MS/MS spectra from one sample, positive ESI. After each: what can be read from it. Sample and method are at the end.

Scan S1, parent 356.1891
81.0704 → 72 "C6H9+"
93.0713 → 31
95.0862 → 40 "C7H11+"
105.0716 → 26
107.0508 → 24
107.0858 → 40 "C8H11+"
109.1028 → 26
123.1170 → 47 "C9H15+"
161.1344 → 24
163.1480 → 71 "C12H19+ (loss of C6H11NO4S)"
177.0570 → 29
189.1643 → 49 "C14H21+ (loss of C4H9NO4S)"
199.1509 → 43
202.1102 → 25
217.1584 → 78 "C15H21O+ (loss of C3H9NO3S)"
240.2367 → 37
249.1347 → 53
267.1409 → 84 "C15H23O2S+ (loss of C3H7NO2)"
338.1786 → 100 "C18H28NO3S+ (loss of H2O)"
339.1875 → 29 "C18H29NO3S+•"
339.2651 → 36
356.1944 → 50
Result: Ion formula probably C18H30NO4S+. (p = 0.81). Retention time: 223 s.

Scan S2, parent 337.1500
117.0337 → 3
144.0827 → 6
145.0284 → 31 "C9H5O2+ (loss of C6H16N4O3)"
147.0442 → 3
177.0546 → 100 "C10H9O3+ (loss of C5H12N4O2)"
178.0580 → 13
194.0811 → 5 "C10H12NO3+ (loss of C5H9N3O2)"
Result: Ion formula probably C15H21N4O5+. The call may need more than this one scan. (p = 0.56). Retention time: 228 s.
Candidates for C15H20N4O5 [M+H]+, with the chance of each: Gly-Asn-Phe, NCC(=O)NC(CC(N)=O)C(=O)NC(Cc1ccccc1)C(=O)O 0.14; Asn-Gly-Phe, NC(=O)CC(N)C(=O)NCC(=O)NC(Cc1ccccc1)C(=O)O 0.04; something else 0.82

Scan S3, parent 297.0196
81.0712 → 5
95.0870 → 6
107.0868 → 3
109.1028 → 4
121.1023 → 3
123.1185 → 4
133.0665 → 5
144.0182 → 71 "C7H5NaO2+•"
145.0262 → 14 "C7H6NaO2+ (loss of C7H4O2S)"
145.1021 → 3
174.9825 → 39 "C7H4NaO2S+ (loss of C7H6O2)"
175.9900 → 15 "C7H5NaO2S+•"
274.0545 → 8
276.0517 → 3
297.0190 → 100 "precursor"
Result: Ion C14H10NaO4S+, likely [M+Na]+ of C14H10O4S; structure open. Another ion of the same compound would help confirm this. (p = 0.79). Retention time: 241 s.

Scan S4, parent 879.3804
115.0869 → 4 "C5H11N2O+"
145.0284 → 20 "C9H5O2+"
177.0546 → 100 "C10H9O3+"
178.0579 → 9
180.1019 → 5 "C10H14NO2+"
248.1278 → 4 "C14H18NO3+"
265.1545 → 16 "C14H21N2O3+"
291.1337 → 11 "C15H19N2O4+"
293.0795 → 3
307.0963 → 7 "C19H15O4+"
308.0676 → 8 "C16H10N3O4+"
325.1067 → 16
326.1108 → 4
351.0860 → 23
352.0893 → 6
422.1588 → 7
439.1862 → 22 "C24H27N2O6+"
440.1892 → 7
589.2556 → 3
703.3328 → 18
704.3363 → 10
Result: Ion C48H55N4O12+, likely [M+H]+ of C48H54N4O12; structure open. (p = 0.87). Retention time: 230 s.

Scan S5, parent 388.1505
102.0554 → 4
120.0445 → 11 "C7H6NO+"
155.0702 → 6 "C8H11O3+"
180.1020 → 4
224.0499 → 3
224.0705 → 55 "C14H10NO2+ (loss of C5H12N2O4)"
225.0740 → 11
252.0293 → 3
252.0409 → 5
252.0655 → 100 "C15H10NO3+ (loss of C4H12N2O3)"
253.0688 → 19
269.0920 → 14 "C15H13N2O3+ (loss of C4H9NO3)"
270.0956 → 3
Result: Ion formula probably C19H22N3O6+. (p = 0.55). Retention time: 240 s.

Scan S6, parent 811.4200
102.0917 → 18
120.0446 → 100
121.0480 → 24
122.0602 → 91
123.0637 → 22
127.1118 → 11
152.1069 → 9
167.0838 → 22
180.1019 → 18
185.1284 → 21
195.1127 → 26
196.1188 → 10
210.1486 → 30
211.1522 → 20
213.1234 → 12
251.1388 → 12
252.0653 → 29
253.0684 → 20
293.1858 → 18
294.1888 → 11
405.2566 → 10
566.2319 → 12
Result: Small ions: 127.1118 C8H15O+, 122.0602 C7H8NO+, 102.0917 C5H12NO+. No formula scored well. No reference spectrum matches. Retention time: 238 s.

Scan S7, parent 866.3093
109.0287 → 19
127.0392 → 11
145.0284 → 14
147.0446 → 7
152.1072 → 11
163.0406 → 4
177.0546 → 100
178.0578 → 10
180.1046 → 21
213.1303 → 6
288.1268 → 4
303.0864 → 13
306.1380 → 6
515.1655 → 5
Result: Small ions: 152.1072 C9H14NO+, 127.0392 C6H7O3+, 109.0287 C6H5O2+. No formula scored well. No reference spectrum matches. Retention time: 227 s.

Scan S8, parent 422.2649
102.0917 → 63 "C5H12NO+"
109.1015 → 12 "C8H13+"
127.1118 → 57 "C8H15O+"
139.0883 → 15
140.1068 → 16 "C8H14NO+"
141.0658 → 23 "C6H9N2O2+"
152.1070 → 17 "C9H14NO+"
157.1358 → 8
167.0815 → 100 "C8H11N2O2+"
167.1179 → 18 "C9H15N2O+"
168.0871 → 11
168.1041 → 10
180.1018 → 20 "C10H14NO2+"
185.1284 → 58 "C9H17N2O2+"
210.1488 → 84 "C12H20NO2+"
211.1518 → 11
212.0989 → 9
213.1272 → 14 "C15H17O+"
275.1748 → 9
293.1857 → 65 "C16H25N2O3+ (loss of C6H11NO2)"
294.1894 → 12
373.6569 → 34
Result: Ion formula probably C22H36N3O5+. (p = 0.57). Retention time: 240 s.

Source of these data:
Source: Zea mays
MS platform: Q-Exactive
Sample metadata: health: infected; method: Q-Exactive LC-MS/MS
Title: 3D-Maize I
